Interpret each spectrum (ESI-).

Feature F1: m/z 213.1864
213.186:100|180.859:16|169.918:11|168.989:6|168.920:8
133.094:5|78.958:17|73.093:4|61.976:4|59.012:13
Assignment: Tentative composition C13H25O2-. This scan alone may not settle the call. The spectrum may be mixed. RT 0.6 min. CE 24.

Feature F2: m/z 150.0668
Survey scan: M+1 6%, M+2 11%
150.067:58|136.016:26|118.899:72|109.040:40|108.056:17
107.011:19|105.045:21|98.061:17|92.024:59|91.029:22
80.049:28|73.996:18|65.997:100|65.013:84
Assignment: Losses from the precursor: C2H2O to 108.056, CH3NO to 105.045. RT 0.6 min. CE 24.

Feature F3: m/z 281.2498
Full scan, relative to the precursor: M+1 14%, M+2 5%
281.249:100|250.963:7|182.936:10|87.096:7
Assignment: Tentative composition C18H33O2-. RT 0.6 min. CE 24.

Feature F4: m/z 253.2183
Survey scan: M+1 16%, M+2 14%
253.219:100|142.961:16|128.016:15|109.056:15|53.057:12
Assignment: Tentative composition C16H29O2-. RT 0.6 min. CE 24.

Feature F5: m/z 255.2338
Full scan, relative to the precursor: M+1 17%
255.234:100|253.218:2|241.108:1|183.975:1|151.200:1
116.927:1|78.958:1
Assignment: Tentative composition C16H31O2-. RT 0.7 min. CE 24.

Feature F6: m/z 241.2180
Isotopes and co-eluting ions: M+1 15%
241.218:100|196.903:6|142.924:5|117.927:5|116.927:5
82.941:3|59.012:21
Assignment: Tentative composition C15H29O2-. This scan alone may not settle the call. RT 0.7 min. CE 24.

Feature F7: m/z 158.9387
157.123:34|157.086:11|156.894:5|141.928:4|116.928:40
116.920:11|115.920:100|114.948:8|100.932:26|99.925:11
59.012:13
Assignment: Likely inorganic or metal-containing ion. Estimated probability 0.80. The spectrum may be mixed. RT 0.7 min. CE 24.

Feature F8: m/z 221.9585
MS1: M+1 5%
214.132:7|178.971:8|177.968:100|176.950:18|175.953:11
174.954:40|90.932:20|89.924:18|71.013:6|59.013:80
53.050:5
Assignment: Likely inorganic or metal-containing ion. Estimated probability 0.80. RT 0.8 min. CE 24.

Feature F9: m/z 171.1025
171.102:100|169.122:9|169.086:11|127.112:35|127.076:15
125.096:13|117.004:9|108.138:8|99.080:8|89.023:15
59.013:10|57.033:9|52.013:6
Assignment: Tentative composition C9H15O3-. The spectrum may be mixed. RT 0.8 min. CE 24.

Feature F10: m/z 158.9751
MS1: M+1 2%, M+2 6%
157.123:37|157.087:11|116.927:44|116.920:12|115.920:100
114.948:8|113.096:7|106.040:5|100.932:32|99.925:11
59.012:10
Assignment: Likely inorganic or metal-containing ion. Estimated probability 0.80. RT 0.8 min. CE 24.

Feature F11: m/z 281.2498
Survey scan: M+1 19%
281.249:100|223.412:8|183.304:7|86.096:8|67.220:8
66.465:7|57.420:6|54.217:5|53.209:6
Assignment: Tentative composition C18H33O2-. This scan alone may not settle the call. RT 0.8 min. CE 24.

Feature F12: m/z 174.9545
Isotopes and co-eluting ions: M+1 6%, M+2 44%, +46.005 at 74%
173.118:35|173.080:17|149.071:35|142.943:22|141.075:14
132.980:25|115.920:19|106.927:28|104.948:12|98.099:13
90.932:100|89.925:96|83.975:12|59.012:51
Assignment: Likely inorganic or metal-containing ion. This scan alone may not settle the call. Estimated probability 0.78. RT 0.8 min. CE 24.

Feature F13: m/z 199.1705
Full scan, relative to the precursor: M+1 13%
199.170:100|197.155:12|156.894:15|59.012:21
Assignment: Tentative composition C12H23O2-. RT 0.8 min. CE 24.

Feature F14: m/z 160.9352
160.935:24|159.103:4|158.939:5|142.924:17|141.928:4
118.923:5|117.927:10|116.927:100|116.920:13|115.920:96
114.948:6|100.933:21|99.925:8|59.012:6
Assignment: Likely inorganic or metal-containing ion. Estimated probability 0.80. The spectrum may be mixed. RT 0.8 min. CE 24.

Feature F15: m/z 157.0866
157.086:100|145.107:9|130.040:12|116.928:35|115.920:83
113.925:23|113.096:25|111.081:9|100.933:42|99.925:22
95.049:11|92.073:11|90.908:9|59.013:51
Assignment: Losses from the precursor: CO2 to 113.096. The spectrum may be mixed. RT 0.8 min. CE 24.

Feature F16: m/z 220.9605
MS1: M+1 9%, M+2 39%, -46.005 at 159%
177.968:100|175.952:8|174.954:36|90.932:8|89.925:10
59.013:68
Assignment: Likely inorganic or metal-containing ion. Estimated probability 0.80. RT 0.8 min. CE 24.

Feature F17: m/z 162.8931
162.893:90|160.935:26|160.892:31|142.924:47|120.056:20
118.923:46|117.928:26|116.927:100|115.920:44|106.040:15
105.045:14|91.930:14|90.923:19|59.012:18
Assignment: Likely inorganic or metal-containing ion. Estimated probability 0.80. The spectrum may be mixed. RT 0.8 min. CE 24.

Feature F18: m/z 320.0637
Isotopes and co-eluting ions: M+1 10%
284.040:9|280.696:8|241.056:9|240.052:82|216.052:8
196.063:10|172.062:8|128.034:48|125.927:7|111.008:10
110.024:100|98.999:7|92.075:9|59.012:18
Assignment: Tentative composition C11H14NO10-. This ion alone may not settle the call. RT 0.8 min. CE 24.

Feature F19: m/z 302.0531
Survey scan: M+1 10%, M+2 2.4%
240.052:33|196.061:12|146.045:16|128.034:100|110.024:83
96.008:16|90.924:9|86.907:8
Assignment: The ion is C11H12NO9-. This scan alone may not settle the call. RT 0.8 min. CE 24.

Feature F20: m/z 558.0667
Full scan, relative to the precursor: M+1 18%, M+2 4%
558.066:28 [precursor]|408.012:6|347.059:13|346.057:100 [C10H13N5O7P-]|290.970:6 [C6H5N4O6P2-]
211.001:13 [C5H8O7P-]|192.991:5 [C5H6O6P-]|96.968:17|78.958:24
Assignment: [M-H]- of C15H23N5O14P2; a weak lead is Adenosine 5'-diphosphoribose, Nc1ncnc2c1ncn2C1OC(COP(=O)(O)OP(=O)(O)OCC2OC(O)C(O)C2O)C(O)C1O or something close to it. Estimated probability 0.54. RT 0.9 min. CE 24.
Possible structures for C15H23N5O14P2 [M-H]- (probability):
  Adenosine 5'-diphosphoribose, Nc1ncnc2c1ncn2C1OC(COP(=O)(O)OP(=O)(O)OCC2OC(O)C(O)C2O)C(O)C1O: 70%
  other: 30%

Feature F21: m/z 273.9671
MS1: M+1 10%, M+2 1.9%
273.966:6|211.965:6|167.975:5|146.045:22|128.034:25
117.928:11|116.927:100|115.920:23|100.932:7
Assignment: Likely inorganic or metal-containing ion. Estimated probability 0.80. RT 0.9 min. CE 24.

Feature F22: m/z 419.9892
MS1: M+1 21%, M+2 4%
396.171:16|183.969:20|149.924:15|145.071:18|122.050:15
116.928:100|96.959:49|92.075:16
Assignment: Likely inorganic or metal-containing ion. Estimated probability 0.65. RT 0.9 min. CE 24.

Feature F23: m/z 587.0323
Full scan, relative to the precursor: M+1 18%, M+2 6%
587.031:78 [precursor]|442.017:100|424.978:38|424.009:40 [C12H14N2O11P2-•]|403.280:28
323.029:61|172.833:26|158.925:28|115.988:22|92.075:60
78.958:37
Assignment: [M+Na-2H]- of C15H24N2O17P2; probably Uridine diphosphate glucose, O=c1nc(O)ccn1C1OC(COP(=O)(O)OP(=O)(O)OC2OC(CO)C(O)C(O)C2O)C(O)C1O or a near isomer. This ion alone may not settle the call. Estimated probability 0.83. RT 0.9 min. CE 24.

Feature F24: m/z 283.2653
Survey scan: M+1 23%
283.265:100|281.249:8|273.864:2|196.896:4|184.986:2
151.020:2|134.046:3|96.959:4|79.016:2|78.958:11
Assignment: The ion is C18H35O2-. This scan alone may not settle the call. RT 0.9 min. CE 24.

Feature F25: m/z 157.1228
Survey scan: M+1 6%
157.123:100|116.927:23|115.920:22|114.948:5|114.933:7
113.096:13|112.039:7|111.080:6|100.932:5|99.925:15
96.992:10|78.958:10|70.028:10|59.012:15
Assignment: Losses from the precursor: C2H6O to 111.080. RT 0.9 min. CE 24.

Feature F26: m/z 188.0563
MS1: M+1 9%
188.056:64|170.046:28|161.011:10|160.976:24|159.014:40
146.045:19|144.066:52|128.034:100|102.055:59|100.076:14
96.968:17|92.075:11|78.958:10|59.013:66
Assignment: Losses from the precursor: CO2 to 144.066, C2H4O2 to 128.034, C3H2O3 to 102.055, C5H7NO3 to 59.013. RT 0.9 min. CE 24.

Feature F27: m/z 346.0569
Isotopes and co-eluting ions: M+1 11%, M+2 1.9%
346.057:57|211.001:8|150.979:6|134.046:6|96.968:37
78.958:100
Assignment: The ion is C10H13N5O7P-. This scan alone may not settle the call. RT 0.9 min. CE 24.

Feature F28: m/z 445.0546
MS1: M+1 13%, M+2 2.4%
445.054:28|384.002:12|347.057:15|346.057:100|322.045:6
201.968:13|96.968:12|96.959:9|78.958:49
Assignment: Tentative composition C11H19N4O11P2-. This scan alone may not settle the call. RT 0.9 min. CE 24.

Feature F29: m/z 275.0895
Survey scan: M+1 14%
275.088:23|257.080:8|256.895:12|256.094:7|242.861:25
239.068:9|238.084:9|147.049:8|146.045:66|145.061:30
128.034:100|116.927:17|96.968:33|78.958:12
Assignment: The ion is C10H15N2O7-. RT 1.0 min. CE 24.

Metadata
Species: Homo sapiens
Acquired on: Thermo Q Exactive Orbitrap
Preparation in this study: Cells extracted with cold methanol (2e6 cells/mL), 30 min at -20C, clarified by centrifugation. Reversed-phase UPLC HSS T3, Q Exactive Orbitrap, top10 DDA, positive and negative modes; LipidSearch.
Genotype: IFITM3 overexpression
Strain: THP1
Material: cultured cells
Run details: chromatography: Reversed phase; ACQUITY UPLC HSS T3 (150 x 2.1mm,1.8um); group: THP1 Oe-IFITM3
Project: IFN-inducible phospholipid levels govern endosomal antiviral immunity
